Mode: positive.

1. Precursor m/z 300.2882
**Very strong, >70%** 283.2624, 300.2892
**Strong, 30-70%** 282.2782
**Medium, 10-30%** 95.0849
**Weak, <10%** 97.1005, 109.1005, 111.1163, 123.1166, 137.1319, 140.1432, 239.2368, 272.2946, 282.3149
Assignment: [M+H]+ of C18H37NO2; a weak lead is Palmitoylethanolamide, CCCCCCCCCCCCCCCC(=O)NCCO or something close to it. Class: Organonitrogen compounds. Eluted at 21.3 min.
Assigned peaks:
- m/z 95.0849 C7H11+
- m/z 97.1005 C7H13+
- m/z 109.1005 C8H13+
- m/z 123.1166 C9H15+
- m/z 140.1432 C9H18N+
- m/z 239.2368 C16H31O+ loss of C2H7NO
- m/z 282.2782 C18H36NO+ loss of H2O
- m/z 283.2624 C18H35O2+ loss of NH3
- m/z 300.2892 C18H38NO2+ precursor
Possible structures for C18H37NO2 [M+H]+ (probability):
- Palmitoylethanolamide, CCCCCCCCCCCCCCCC(=O)NCCO 59%
- 2-aminoethyl hexadecanoate, CCCCCCCCCCCCCCCC(=O)OCCN 3%
- not listed 38%

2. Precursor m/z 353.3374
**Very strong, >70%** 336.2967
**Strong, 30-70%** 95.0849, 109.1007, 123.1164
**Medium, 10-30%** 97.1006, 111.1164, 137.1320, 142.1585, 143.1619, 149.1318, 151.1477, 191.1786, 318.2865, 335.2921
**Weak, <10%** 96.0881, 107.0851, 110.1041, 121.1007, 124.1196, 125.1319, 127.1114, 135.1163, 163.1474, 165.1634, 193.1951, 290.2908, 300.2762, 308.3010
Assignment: Fragments with one fitting formula: 151.1477 C11H19+, 149.1318 C11H17+, 142.1585 C9H20N+, 137.1320 C10H17+, 135.1163 C10H15+, 127.1114 C8H15O+, 125.1319 C9H17+, 123.1164 C9H15+, 121.1007 C9H13+, 111.1164 C8H15+, 109.1007 C8H13+, 107.0851 C8H11+, 97.1006 C7H13+, 95.0849 C7H11+. Eluted at 21.3 min.

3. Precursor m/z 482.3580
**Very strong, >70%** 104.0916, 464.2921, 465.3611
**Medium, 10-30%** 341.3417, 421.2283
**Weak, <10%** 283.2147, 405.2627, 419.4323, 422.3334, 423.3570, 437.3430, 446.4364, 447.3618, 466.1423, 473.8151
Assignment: Composition C24H53NO6P+; not identified further. A better scan would help confirm this. Eluted at 21.3 min.

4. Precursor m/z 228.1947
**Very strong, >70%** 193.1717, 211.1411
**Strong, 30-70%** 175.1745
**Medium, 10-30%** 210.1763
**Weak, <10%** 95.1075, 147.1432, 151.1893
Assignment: Composition C13H26NO2+; not identified further. A better scan would help confirm this. Much of the strong signal is not assigned to this ion. Eluted at 21.5 min.

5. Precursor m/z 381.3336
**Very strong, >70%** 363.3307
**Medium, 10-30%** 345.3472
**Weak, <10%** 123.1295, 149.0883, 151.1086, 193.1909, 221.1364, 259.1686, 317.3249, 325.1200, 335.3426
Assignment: Composition C24H45O3+; not identified further. A better scan would help confirm this. Much of the strong signal is not assigned to this ion. Eluted at 21.6 min.

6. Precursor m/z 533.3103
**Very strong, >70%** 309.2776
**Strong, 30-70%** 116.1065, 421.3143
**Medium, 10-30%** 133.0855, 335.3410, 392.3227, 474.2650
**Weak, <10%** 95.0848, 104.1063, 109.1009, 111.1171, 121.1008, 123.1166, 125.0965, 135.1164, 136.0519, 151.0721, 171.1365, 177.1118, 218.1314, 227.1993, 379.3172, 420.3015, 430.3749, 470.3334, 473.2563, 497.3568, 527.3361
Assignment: Fragments with one fitting formula: 133.0855 C6H13O3+, 123.1166 C9H15+, 104.1063 C5H14NO+, 95.0848 C7H11+. Commonly read as 133.0855 (polyethylene glycol unit), though other structures fit. Eluted at 21.7 min.

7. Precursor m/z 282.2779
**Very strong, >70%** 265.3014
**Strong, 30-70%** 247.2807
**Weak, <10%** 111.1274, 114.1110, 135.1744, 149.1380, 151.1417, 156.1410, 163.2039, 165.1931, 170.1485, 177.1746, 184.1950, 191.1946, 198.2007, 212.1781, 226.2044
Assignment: Best ion formula, uncertain: C18H36NO+. A better scan would help confirm this. Much of the strong signal is not assigned to this ion. Eluted at 21.8 min.

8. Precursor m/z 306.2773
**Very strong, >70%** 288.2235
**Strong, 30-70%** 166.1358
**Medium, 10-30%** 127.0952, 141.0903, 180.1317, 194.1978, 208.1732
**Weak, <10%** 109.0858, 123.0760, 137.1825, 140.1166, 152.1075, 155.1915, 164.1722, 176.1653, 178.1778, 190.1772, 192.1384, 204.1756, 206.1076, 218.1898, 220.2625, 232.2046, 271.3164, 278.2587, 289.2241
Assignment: Composition C20H36NO+; not identified further. A better scan would help confirm this. Much of the strong signal is not assigned to this ion. Eluted at 21.9 min.

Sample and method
Organism or sample type: Homo sapiens
Acquired on: LTQ Orbitrap Velos
Treatment: icMERS-CoV infection
Material: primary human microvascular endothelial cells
Time: 12 h
Extract: MPLEx chloroform phase (lipids)
Method: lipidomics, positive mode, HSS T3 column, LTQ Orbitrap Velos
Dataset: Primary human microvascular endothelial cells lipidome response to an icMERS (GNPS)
